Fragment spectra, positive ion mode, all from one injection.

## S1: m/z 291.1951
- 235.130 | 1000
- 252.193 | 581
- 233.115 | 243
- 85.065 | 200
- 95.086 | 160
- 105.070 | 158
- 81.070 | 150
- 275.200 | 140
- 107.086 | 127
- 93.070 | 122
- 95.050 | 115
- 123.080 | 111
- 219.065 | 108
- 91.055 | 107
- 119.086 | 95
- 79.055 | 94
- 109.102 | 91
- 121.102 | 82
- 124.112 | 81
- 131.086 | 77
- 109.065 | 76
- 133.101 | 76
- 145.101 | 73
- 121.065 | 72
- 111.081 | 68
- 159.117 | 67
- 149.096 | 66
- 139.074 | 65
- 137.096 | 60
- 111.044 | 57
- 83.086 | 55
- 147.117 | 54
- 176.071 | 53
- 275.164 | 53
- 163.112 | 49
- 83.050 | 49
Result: Composition C18H27O3+; not identified further. Much of the strong signal is not assigned to this ion. Retention 9.8 min.

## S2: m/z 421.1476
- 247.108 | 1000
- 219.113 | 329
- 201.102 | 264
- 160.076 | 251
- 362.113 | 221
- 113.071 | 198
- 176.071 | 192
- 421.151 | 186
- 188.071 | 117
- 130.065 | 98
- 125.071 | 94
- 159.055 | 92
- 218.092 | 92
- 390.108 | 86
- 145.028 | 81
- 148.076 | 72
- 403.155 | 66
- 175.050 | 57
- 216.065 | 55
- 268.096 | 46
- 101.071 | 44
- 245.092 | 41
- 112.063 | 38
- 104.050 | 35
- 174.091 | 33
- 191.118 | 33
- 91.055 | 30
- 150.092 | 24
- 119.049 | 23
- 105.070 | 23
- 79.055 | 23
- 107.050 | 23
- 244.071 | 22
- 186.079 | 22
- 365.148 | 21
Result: Fragments with one fitting formula: 160.076 C10H10NO+, 130.065 C9H8N+, 125.071 C6H9N2O+, 113.071 C5H9N2O+. Formula: undetermined. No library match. Retention 9.7 min.

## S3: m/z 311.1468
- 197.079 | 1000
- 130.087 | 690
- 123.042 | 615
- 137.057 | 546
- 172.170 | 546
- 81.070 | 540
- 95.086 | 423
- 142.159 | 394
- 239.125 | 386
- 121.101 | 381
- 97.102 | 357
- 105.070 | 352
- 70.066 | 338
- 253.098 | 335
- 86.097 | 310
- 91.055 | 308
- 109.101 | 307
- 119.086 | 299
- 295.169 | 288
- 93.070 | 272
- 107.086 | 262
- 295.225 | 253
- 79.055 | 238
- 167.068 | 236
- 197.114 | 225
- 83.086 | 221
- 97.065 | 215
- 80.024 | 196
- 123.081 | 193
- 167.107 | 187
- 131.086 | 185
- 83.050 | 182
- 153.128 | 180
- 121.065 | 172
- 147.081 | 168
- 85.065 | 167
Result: Fragments with one fitting formula: 153.128 C10H17O+, 131.086 C10H11+, 130.087 C6H12NO2+, 123.081 C8H11O+, 121.101 C9H13+, 121.065 C8H9O+, 119.086 C9H11+, 109.101 C8H13+, 107.086 C8H11+, 105.070 C8H9+, 97.102 C7H13+, 97.065 C6H9O+, 95.086 C7H11+, 93.070 C7H9+, 91.055 C7H7+, 86.097 C5H12N+, 85.065 C5H9O+, 83.086 C6H11+, 81.070 C6H9+, 79.055 C6H7+. Commonly read as 91.055 (benzyl or tropylium), 86.097 (leucine or isoleucine immonium), though other structures fit. Formula: undetermined. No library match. Retention 9.8 min.

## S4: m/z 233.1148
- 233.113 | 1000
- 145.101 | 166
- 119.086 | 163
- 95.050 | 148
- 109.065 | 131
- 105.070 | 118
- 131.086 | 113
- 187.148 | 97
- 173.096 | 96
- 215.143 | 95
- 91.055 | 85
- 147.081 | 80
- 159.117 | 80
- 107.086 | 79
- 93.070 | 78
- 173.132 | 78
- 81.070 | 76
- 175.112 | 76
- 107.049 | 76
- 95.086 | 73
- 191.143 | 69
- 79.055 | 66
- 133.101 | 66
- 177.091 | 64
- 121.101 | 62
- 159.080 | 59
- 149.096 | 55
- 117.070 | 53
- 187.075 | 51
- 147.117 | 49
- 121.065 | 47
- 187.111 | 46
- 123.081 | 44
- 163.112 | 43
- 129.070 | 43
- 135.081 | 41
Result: Losses from the precursor: CH2O2 to 187.111. Fragments with one fitting formula: 163.112 C11H15O+, 159.080 C11H11O+, 149.096 C10H13O+, 147.117 C11H15+, 135.081 C9H11O+, 133.101 C10H13+, 123.081 C8H11O+, 121.101 C9H13+, 121.065 C8H9O+, 119.086 C9H11+, 109.065 C7H9O+, 107.086 C8H11+, 107.049 C7H7O+, 105.070 C8H9+, 95.086 C7H11+, 95.050 C6H7O+, 93.070 C7H9+, 91.055 C7H7+, 81.070 C6H9+, 79.055 C6H7+. Commonly read as 91.055 (benzyl or tropylium), though other structures fit. Formula candidates: C12H18NaO3+ 0.08. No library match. Retention 9.7 min.

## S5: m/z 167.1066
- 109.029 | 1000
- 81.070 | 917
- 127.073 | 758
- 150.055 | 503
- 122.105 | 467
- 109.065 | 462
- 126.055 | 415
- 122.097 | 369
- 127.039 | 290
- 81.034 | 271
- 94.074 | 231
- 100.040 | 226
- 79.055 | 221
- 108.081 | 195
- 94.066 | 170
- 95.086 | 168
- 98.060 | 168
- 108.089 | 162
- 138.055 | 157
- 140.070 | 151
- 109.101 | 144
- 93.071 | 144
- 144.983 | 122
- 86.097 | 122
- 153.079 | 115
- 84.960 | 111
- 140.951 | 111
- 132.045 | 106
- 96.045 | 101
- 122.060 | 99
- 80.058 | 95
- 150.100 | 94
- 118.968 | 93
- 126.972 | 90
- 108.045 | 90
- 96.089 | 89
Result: Fragments with one fitting formula: 122.097 C8H12N+, 122.060 C7H8NO+, 109.101 C8H13+, 109.065 C7H9O+, 109.029 C6H5O2+, 108.081 C7H10N+, 108.045 C6H6NO+, 98.060 C5H8NO+, 96.045 C5H6NO+, 95.086 C7H11+, 94.066 C6H8N+, 93.071 C7H9+, 86.097 C5H12N+, 81.070 C6H9+, 81.034 C5H5O+. Formula: undetermined. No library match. Retention 9.8 min.

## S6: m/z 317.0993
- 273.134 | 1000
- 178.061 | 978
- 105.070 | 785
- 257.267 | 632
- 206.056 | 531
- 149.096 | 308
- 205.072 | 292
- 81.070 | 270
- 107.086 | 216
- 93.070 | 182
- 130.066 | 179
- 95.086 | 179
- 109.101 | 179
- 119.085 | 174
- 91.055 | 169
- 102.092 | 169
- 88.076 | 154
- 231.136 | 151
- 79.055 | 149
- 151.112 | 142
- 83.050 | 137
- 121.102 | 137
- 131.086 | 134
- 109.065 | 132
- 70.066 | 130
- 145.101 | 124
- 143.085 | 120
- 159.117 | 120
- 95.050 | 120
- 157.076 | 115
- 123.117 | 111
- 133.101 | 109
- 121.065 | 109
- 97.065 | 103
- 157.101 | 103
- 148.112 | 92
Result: Fragments with one fitting formula: 157.101 C12H13+, 157.076 C10H9N2+, 151.112 C10H15O+, 149.096 C10H13O+, 145.101 C11H13+, 143.085 C11H11+, 133.101 C10H13+, 131.086 C10H11+, 130.066 C9H8N+, 123.117 C9H15+, 121.102 C9H13+, 121.065 C8H9O+, 119.085 C9H11+, 109.101 C8H13+, 109.065 C7H9O+, 107.086 C8H11+, 105.070 C8H9+, 102.092 C5H12NO+, 97.065 C6H9O+, 95.086 C7H11+, 95.050 C6H7O+, 93.070 C7H9+, 91.055 C7H7+, 88.076 C4H10NO+, 83.050 C5H7O+, 81.070 C6H9+, 79.055 C6H7+, 70.066 C4H8N+. Commonly read as 130.066 (indole methylene), 91.055 (benzyl or tropylium), though other structures fit. Formula: undetermined. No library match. Retention 9.7 min.

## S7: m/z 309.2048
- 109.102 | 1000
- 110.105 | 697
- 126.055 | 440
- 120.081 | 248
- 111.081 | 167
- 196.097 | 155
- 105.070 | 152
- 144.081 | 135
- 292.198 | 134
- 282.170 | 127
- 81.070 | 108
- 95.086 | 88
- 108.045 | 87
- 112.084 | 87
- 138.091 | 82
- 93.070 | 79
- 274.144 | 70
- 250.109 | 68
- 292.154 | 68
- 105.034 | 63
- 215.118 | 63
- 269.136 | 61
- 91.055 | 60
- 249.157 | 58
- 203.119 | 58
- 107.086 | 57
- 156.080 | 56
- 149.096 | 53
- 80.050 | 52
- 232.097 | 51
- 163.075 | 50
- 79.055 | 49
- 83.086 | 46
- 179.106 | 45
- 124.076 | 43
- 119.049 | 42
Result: Fragments with one fitting formula: 149.096 C10H13O+, 120.081 C8H10N+, 111.081 C7H11O+, 109.102 C8H13+, 108.045 C6H6NO+, 107.086 C8H11+, 105.070 C8H9+, 95.086 C7H11+, 93.070 C7H9+, 91.055 C7H7+, 81.070 C6H9+, 80.050 C5H6N+. Commonly read as 120.081 (phenylalanine immonium), though other structures fit. Formula: undetermined. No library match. Retention 9.6 min.

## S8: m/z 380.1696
- 93.070 | 1000 C7H9+
- 364.169 | 760
- 95.086 | 526 C7H11+
- 94.074 | 486
- 85.029 | 468 C4H5O2+
- 81.070 | 449 C6H9+
- 135.080 | 422 C9H11O+
- 123.081 | 386 C8H11O+
- 232.096 | 383
- 105.070 | 379 C8H9+
- 218.118 | 373 C13H16NO2+
- 121.065 | 358 C8H9O+
- 220.123 | 342
- 154.050 | 342 C7H8NO3+
- 219.122 | 331
- 79.055 | 325 C6H7+
- 91.055 | 323 C7H7+
- 138.019 | 281 C6H4NO3+
- 138.091 | 268 C8H12NO+
- 97.065 | 266 C6H9O+
- 86.097 | 250 C5H12N+
- 242.103 | 237 C11H16NO5+
- 202.108 | 228 C9H16NO4+
- 95.050 | 226 C6H7O+
- 226.108 | 208 C11H16NO4+
- 156.030 | 206 C6H6NO4+
- 81.034 | 201 C5H5O+
- 107.086 | 196 C8H11+
- 133.065 | 195 C9H9O+
- 166.087 | 176 C9H12NO2+
- 107.050 | 175 C7H7O+
- 138.055 | 175 C7H8NO2+
- 109.102 | 174 C8H13+
- 250.107 | 173 C13H16NO4+
- 112.040 | 172 C5H6NO2+
- 120.081 | 172 C8H10N+
Result: C19H26NO7+; most likely C19H25NO7 as [M+H]+. No structure assigned. Retention 9.7 min.

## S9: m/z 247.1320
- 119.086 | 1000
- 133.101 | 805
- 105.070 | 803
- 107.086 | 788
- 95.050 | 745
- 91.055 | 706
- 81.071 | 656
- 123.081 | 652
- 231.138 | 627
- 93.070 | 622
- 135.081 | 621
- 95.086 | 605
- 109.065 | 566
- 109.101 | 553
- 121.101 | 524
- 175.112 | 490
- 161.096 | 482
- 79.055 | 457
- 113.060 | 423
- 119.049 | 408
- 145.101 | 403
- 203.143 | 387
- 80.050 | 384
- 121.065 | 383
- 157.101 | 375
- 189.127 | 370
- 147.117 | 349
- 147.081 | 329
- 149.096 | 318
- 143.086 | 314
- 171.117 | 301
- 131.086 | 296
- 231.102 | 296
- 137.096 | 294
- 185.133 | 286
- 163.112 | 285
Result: Losses from the precursor: CO2 to 203.143. Fragments with one fitting formula: 171.117 C13H15+, 163.112 C11H15O+, 161.096 C11H13O+, 157.101 C12H13+, 149.096 C10H13O+, 147.117 C11H15+, 145.101 C11H13+, 143.086 C11H11+, 137.096 C9H13O+, 135.081 C9H11O+, 133.101 C10H13+, 131.086 C10H11+, 123.081 C8H11O+, 121.101 C9H13+, 121.065 C8H9O+, 119.086 C9H11+, 113.060 C6H9O2+, 109.101 C8H13+, 109.065 C7H9O+, 107.086 C8H11+, 105.070 C8H9+, 95.086 C7H11+, 95.050 C6H7O+, 93.070 C7H9+, 91.055 C7H7+, 81.071 C6H9+, 79.055 C6H7+. Commonly read as 91.055 (benzyl or tropylium), though other structures fit. Formula: undetermined. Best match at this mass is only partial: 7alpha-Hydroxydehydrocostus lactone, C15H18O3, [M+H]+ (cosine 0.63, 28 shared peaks). Retention 9.8 min.

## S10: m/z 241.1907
- 196.170 | 1000 C12H22NO+
- 97.102 | 862 C7H13+
- 83.086 | 631 C6H11+
- 101.035 | 429 C3H5N2O2+
- 140.107 | 224 C8H14NO+
- 126.091 | 211 C7H12NO+
- 98.060 | 211 C5H8NO+
- 241.191 | 161 C13H25N2O2+ precursor
- 111.117 | 149 C8H15+
- 71.086 | 141 C5H11+
- 112.076 | 136 C6H10NO+
- 89.035 | 124 C2H5N2O2+
- 95.086 | 70 C7H11+
- 84.081 | 64 C5H10N+
- 154.123 | 63 C9H16NO+
- 98.097 | 46 C6H12N+
- 179.143 | 43 C12H19O+
- 70.066 | 40
- 81.070 | 37
- 112.112 | 32
- 109.102 | 30
- 85.102 | 29
- 126.128 | 26
- 100.076 | 23
- 140.143 | 21
- 168.175 | 21
Result: C13H25N2O2+; most likely C13H24N2O2 as [M+H]+. No structure assigned. Retention 9.7 min.
Possible structures for C13H24N2O2 [M+H]+ (probability): C=CCCCCCCCCCNC(=O)C(N)=O (in silico) (11%); other (89%)

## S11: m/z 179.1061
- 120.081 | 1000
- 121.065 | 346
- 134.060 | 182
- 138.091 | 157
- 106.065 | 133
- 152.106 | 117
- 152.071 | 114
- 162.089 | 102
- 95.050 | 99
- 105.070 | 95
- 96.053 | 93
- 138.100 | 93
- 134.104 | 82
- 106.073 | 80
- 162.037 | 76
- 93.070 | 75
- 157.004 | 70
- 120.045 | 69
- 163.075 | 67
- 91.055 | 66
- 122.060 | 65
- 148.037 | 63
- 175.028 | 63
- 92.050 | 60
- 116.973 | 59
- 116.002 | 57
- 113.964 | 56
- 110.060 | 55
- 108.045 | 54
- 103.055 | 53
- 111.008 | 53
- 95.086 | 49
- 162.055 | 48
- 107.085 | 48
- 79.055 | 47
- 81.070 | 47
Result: Fragments with one fitting formula: 134.060 C8H8NO+, 121.065 C8H9O+, 120.081 C8H10N+, 110.060 C6H8NO+, 108.045 C6H6NO+, 106.065 C7H8N+, 105.070 C8H9+, 103.055 C8H7+, 95.050 C6H7O+, 93.070 C7H9+, 91.055 C7H7+. Commonly read as 120.081 (phenylalanine immonium), though other structures fit. Formula: undetermined. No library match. Retention 9.8 min.

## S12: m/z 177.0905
- 105.070 | 1000 C8H9+
- 91.055 | 731 C7H7+
- 133.065 | 440 C9H9O+
- 160.075 | 426
- 119.049 | 391 C8H7O+
- 93.070 | 289 C7H9+
- 132.089 | 263
- 132.080 | 259
- 136.075 | 242
- 118.073 | 225
- 136.111 | 224
- 160.121 | 190
- 136.042 | 179
- 150.090 | 175
- 76.022 | 156
- 79.055 | 139 C6H7+
- 117.070 | 137 C9H9+
- 122.104 | 134
- 132.044 | 129
- 92.058 | 122
- 119.085 | 116 C9H11+
- 95.049 | 112 C6H7O+
- 119.016 | 112
- 81.070 | 98 C6H9+
- 108.089 | 98
- 137.059 | 98 C8H9O2+
- 161.059 | 97
- 106.073 | 83
- 107.085 | 81 C8H11+
- 160.039 | 78
- 94.073 | 77
- 121.101 | 76 C9H13+
- 108.081 | 76
- 122.060 | 73
- 118.065 | 68
- 150.100 | 67
Result: Ion formula probably C11H13O2+. Retention 9.7 min.

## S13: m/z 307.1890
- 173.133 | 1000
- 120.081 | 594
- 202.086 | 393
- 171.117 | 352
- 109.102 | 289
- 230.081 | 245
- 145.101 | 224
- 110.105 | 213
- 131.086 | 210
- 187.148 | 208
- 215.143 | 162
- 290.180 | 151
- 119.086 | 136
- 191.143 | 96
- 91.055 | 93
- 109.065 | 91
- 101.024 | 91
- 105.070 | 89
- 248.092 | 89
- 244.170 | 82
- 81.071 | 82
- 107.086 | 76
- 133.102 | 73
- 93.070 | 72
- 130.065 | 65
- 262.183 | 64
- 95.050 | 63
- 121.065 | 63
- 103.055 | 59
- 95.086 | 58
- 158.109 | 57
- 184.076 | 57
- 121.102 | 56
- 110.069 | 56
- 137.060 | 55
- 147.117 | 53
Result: Fragments with one fitting formula: 173.133 C13H17+, 171.117 C13H15+, 147.117 C11H15+, 145.101 C11H13+, 137.060 C8H9O2+, 131.086 C10H11+, 130.065 C9H8N+, 121.102 C9H13+, 121.065 C8H9O+, 120.081 C8H10N+, 119.086 C9H11+, 109.102 C8H13+, 109.065 C7H9O+, 107.086 C8H11+, 105.070 C8H9+, 103.055 C8H7+, 101.024 C4H5O3+, 95.086 C7H11+, 95.050 C6H7O+, 93.070 C7H9+, 91.055 C7H7+, 81.071 C6H9+. Commonly read as 120.081 (phenylalanine immonium), though other structures fit. Formula: undetermined. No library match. Retention 9.7 min.

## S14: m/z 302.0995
- 302.099 | 1000 C14H17NNaO5+ precursor
- 155.032 | 328 C5H8NaO4+
- 74.061 | 319 C3H8NO+
- 86.097 | 214 C5H12N+
- 95.086 | 83 C7H11+
- 128.107 | 83 C7H14NO+
- 242.248 | 81
- 81.071 | 73 C6H9+
- 88.076 | 49 C4H10NO+
- 102.092 | 45 C5H12NO+
- 142.063 | 43 C8H9NNa+
- 146.117 | 42
- 143.034 | 41 C6H7O4+
- 106.086 | 41 C4H12NO2+
- 224.128 | 39
- 91.055 | 36 C7H7+
- 105.070 | 36 C8H9+
- 121.065 | 33 C8H9O+
- 120.081 | 33 C8H10N+
- 123.117 | 32 C9H15+
- 70.066 | 32 C4H8N+
- 270.135 | 32
- 109.101 | 28 C8H13+
- 284.287 | 27
- 138.018 | 27 C6H4NO3+
- 284.131 | 25
- 72.081 | 24 C4H10N+
- 163.076 | 24 C10H11O2+
- 84.081 | 23 C5H10N+
- 119.085 | 23 C9H11+
- 83.086 | 22 C6H11+
- 202.107 | 22
- 79.055 | 22 C6H7+
- 242.101 | 22
- 170.045 | 21 C7H8NO4+
- 254.248 | 21
Result: C14H17NNaO5+; most likely C14H17NO5 as [M+Na]+. No structure assigned. A better scan would help confirm this. Retention 9.7 min.

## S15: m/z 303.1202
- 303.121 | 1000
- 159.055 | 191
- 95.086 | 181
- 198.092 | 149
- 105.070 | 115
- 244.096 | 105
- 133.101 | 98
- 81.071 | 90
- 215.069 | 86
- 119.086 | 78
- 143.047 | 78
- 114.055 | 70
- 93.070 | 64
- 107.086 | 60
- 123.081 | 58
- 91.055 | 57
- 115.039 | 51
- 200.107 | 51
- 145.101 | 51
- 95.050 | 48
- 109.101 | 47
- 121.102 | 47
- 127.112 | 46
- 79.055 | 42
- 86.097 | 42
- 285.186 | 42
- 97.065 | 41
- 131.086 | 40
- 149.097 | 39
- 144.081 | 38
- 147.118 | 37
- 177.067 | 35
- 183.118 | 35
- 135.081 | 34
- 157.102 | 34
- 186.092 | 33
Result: Fragments with one fitting formula: 159.055 C9H7N2O+, 157.102 C12H13+, 147.118 C11H15+, 144.081 C10H10N+, 135.081 C9H11O+, 133.101 C10H13+, 131.086 C10H11+, 127.112 C8H15O+, 123.081 C8H11O+, 121.102 C9H13+, 119.086 C9H11+, 115.039 C5H7O3+, 114.055 C5H8NO2+, 109.101 C8H13+, 107.086 C8H11+, 105.070 C8H9+, 97.065 C6H9O+, 95.086 C7H11+, 95.050 C6H7O+, 93.070 C7H9+, 91.055 C7H7+, 86.097 C5H12N+, 81.071 C6H9+, 79.055 C6H7+. Commonly read as 91.055 (benzyl or tropylium), 86.097 (leucine or isoleucine immonium), though other structures fit. Formula: undetermined. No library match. Retention 9.8 min.

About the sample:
The study covers: Fungi, Bacteria, Eukaryota
Preparation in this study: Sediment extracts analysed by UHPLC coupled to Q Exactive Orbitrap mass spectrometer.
Material: ocean sediment
Method: UHPLC Q Exactive Orbitrap
Dataset: Ocean Sediments
